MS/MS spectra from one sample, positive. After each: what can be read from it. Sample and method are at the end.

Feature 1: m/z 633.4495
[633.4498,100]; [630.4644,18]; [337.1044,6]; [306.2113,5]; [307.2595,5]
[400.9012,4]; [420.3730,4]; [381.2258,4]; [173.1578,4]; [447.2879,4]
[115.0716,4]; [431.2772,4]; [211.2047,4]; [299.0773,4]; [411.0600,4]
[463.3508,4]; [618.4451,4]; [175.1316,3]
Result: Best ion formula, uncertain: C39H62NaO5+. This ion alone may not settle the call. Eluted at 6.2 min.

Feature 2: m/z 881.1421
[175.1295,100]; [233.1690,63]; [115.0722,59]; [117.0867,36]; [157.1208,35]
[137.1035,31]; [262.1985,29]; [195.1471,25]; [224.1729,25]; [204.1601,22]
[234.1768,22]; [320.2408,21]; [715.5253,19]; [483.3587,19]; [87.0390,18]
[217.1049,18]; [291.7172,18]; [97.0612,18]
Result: Formula: undetermined. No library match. Eluted at 6.9 min.

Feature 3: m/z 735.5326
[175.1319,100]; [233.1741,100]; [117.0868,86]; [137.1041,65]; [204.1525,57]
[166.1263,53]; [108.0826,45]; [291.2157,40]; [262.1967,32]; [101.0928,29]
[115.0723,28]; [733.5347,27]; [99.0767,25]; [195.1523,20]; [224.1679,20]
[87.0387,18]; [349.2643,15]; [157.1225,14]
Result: Formula: undetermined. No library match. Eluted at 6.1 min.

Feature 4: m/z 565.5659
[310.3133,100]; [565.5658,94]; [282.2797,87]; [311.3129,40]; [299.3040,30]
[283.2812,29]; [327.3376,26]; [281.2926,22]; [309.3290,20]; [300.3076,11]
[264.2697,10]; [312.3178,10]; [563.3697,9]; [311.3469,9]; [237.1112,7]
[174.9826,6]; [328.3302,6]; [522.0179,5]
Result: Composition C36H73N2O2+; not identified further. A better scan would help confirm this. Eluted at 7.3 min.

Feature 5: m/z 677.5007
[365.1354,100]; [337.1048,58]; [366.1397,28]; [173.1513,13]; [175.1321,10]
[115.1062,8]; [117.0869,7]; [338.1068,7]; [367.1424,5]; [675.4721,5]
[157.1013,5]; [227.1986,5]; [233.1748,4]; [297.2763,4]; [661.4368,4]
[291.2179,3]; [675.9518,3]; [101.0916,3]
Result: Best ion formula, uncertain: C37H70N2NaO7+. A better scan would help confirm this. Eluted at 6.6 min.

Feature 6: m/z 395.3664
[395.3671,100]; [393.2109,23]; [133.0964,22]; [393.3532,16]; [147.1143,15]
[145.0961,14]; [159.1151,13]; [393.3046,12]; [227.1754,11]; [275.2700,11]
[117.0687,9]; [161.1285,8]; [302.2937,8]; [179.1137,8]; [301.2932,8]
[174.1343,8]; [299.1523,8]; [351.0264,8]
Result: Best ion formula, uncertain: C29H47+. A better scan would help confirm this. Eluted at 6.7 min.

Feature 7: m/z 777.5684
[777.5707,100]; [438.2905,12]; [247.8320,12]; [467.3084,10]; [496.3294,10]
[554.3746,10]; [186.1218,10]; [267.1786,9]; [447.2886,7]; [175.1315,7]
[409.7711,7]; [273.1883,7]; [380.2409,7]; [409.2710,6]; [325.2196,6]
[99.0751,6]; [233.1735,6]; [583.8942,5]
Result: Composition C40H82NaO12+; not identified further. This ion alone may not settle the call. Eluted at 6.0 min.

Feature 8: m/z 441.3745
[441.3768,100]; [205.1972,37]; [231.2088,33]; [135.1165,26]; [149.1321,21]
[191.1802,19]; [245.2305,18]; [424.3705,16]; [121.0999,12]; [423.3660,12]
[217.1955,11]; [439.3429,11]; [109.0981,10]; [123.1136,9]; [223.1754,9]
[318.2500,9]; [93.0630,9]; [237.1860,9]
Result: Low-mass fragments fit 149.1321 C11H17+, 135.1165 C10H15+. Formula: undetermined. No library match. Eluted at 6.0 min.

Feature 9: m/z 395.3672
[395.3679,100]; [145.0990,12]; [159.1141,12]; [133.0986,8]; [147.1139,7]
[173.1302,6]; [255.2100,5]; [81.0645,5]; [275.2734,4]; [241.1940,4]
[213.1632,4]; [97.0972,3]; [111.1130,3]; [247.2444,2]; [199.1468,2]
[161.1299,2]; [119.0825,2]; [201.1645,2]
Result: Best ion formula, uncertain: C29H47+. A better scan would help confirm this. Eluted at 6.0 min.

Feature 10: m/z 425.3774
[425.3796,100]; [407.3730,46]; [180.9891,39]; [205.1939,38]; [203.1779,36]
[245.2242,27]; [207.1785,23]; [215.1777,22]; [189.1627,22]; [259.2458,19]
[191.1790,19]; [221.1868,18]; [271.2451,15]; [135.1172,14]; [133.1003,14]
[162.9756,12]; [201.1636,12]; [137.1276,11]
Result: Composition C30H49O+; not identified further. Eluted at 6.5 min.

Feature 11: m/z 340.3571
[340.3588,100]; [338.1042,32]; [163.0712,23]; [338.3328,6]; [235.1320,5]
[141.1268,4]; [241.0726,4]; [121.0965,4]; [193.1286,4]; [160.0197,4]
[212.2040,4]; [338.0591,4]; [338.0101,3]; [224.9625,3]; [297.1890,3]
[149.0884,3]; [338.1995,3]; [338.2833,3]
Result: Best ion formula, uncertain: C22H46NO+. A better scan would help confirm this. Eluted at 6.3 min.

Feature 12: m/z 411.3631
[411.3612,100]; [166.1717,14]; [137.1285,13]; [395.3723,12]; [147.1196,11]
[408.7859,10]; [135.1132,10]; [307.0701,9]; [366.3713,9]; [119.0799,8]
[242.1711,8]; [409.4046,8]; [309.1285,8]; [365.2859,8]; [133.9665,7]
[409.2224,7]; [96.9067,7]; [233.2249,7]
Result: Best ion formula, uncertain: C29H47O+. A better scan would help confirm this. Eluted at 6.6 min.

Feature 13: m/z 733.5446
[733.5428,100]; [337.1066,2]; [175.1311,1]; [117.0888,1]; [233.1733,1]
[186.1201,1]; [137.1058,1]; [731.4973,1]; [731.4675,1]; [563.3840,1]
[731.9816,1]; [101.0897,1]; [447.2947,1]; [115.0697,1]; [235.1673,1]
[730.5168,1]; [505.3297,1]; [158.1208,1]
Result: Best ion formula, uncertain: C38H78NaO11+. This ion alone may not settle the call. Eluted at 6.0 min.

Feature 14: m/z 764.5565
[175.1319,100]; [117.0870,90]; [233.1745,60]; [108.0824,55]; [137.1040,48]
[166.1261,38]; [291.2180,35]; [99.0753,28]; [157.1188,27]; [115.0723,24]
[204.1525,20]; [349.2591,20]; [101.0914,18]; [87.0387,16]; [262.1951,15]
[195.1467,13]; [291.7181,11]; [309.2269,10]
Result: Best ion formula, uncertain: C42H79NNaO9+. This ion alone may not settle the call. Much of the strong signal is not assigned to this ion. Eluted at 6.2 min.

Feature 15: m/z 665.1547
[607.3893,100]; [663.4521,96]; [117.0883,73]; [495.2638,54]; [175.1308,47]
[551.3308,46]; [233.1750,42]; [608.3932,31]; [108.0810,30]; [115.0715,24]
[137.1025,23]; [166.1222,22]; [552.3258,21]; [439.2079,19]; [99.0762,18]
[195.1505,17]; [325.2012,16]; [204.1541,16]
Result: Low-mass fragments fit 108.0810 C7H10N+. Formula: undetermined. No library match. Eluted at 6.3 min.

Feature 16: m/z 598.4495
[173.1521,100] (C10H21O2+); [115.1070,72]; [214.1541,65]; [185.1327,61] (C14H17+); [81.0258,56]
[117.0860,33]; [243.1737,33] (C17H23O+); [231.1930,22] (C13H27O3+); [175.1287,16]; [429.2809,15]
[233.1740,12] (C12H25O4+); [174.1544,12]; [311.2212,10] (C18H31O4+); [301.2125,9] (C20H29O2+); [272.1952,9]
[371.2393,8]; [487.3209,7]; [289.2379,7] (C16H33O4+)
Result: C30H64NO10+; most likely C30H60O10 as [M+NH4]+. No structure assigned. A better scan would help confirm this. Eluted at 6.3 min.

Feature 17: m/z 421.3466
[217.1589,100] (C15H21O+); [421.3482,56] (C30H45O+ precursor); [149.0191,29]; [85.0940,11]; [180.9890,10]
[218.1636,10]; [403.3344,10] (C30H43+ (loss of H2O)); [167.0373,9]; [95.0794,8]; [127.1445,7]
[419.3579,7]; [199.1533,7]; [173.1305,6] (C13H17+); [93.0641,5]; [405.3557,5]
[119.0828,5]; [143.0972,5]; [231.1739,5] (C16H23O+ (loss of C14H22))
Result: Best ion formula, uncertain: C30H45O+. Eluted at 6.2 min.

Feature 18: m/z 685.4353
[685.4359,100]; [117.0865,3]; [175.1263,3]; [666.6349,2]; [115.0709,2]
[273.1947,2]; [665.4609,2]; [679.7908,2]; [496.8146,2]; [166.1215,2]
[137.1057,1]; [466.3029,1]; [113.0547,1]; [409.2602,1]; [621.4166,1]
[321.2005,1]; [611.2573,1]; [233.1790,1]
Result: Composition C42H63NaO4P+; not identified further. This ion alone may not settle the call. Eluted at 6.4 min.

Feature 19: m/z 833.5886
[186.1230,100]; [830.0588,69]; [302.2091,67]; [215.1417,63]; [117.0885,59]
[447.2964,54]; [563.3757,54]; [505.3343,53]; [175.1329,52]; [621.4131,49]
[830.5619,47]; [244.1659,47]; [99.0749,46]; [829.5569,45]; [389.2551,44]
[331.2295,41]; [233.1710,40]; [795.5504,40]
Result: A weak lead: PC 40:7, C48H82NO8P, [M+H]+. What was isolated is the M+1 isotope of that ion. Eluted at 6.5 min.

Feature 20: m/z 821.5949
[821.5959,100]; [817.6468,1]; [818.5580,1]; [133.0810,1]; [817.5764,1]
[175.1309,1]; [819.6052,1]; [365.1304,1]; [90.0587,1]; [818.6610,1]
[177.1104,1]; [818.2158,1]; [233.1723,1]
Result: Best ion formula, uncertain: C42H86NaO13+. This ion alone may not settle the call. Eluted at 6.0 min.

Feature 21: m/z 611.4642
[423.3629,100] (C30H47O+ (loss of C9H16O4)); [424.3655,33]; [608.5308,10]; [425.3723,7] (C30H49O+ (loss of C9H14O4)); [609.5254,4]
[115.1091,4]; [608.5925,2]; [609.4581,2]
Result: C39H63O5+; most likely C39H62O5 as [M+H]+. No structure assigned. Eluted at 6.2 min.

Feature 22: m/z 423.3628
[423.3625,100] (C30H47O+ precursor); [327.2678,60] (C23H35O+ (loss of C7H12)); [339.2670,20] (C24H35O+ (loss of C6H12)); [219.1733,20] (C15H23O+); [217.1950,12] (C16H25+)
[328.2723,11]; [205.1929,10] (C15H25+); [121.0962,8]; [95.0816,7]; [175.1457,7] (C13H19+)
[109.0967,7]; [161.1300,6]; [245.2256,6] (C18H29+ (loss of C12H18O)); [259.2034,6] (C18H27O+ (loss of C12H20)); [205.1583,6] (C14H21O+)
[340.2726,6]; [135.1142,5]; [137.1289,5]
Result: C30H47O+; most likely C30H46O as [M+H]+. No structure assigned. Eluted at 6.0 min.

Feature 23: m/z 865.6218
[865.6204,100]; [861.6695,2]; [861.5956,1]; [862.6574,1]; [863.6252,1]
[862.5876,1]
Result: Best ion formula, uncertain: C44H90NaO14+. This ion alone may not settle the call. Eluted at 6.0 min.

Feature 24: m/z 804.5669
[186.1220,100] (C8H16N3O2+); [215.1443,95] (C15H19O+); [505.3375,80]; [117.0873,79]; [273.1856,73] (C18H25O2+)
[802.8824,66]; [244.1641,66] (C11H22N3O3+); [563.3775,64]; [157.1194,63]; [447.2947,61] (C22H44N2O5P+)
[800.5420,61]; [801.0344,60]; [679.4575,56]; [175.1312,55] (C9H19O3+); [302.2059,52] (C14H28N3O4+)
[621.4190,51] (C36H62O6P+ (loss of C9H17N3O)); [115.0715,49]; [389.2493,47]
Result: Best ion formula, uncertain: C45H79N3O7P+. This ion alone may not settle the call. Eluted at 6.4 min.

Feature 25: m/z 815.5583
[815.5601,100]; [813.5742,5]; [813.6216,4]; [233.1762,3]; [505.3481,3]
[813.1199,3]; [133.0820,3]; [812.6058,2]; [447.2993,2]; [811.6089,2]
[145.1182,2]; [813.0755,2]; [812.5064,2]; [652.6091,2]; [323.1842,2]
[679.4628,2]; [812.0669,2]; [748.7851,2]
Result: Best ion formula, uncertain: C46H81NaO8P+. This ion alone may not settle the call. Eluted at 6.3 min.

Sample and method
Organism or sample type: Homo sapiens
Mass spectrometer: maXis
Material: skin
Clinical group: healthy
Project: DrugMetabolism
Accession: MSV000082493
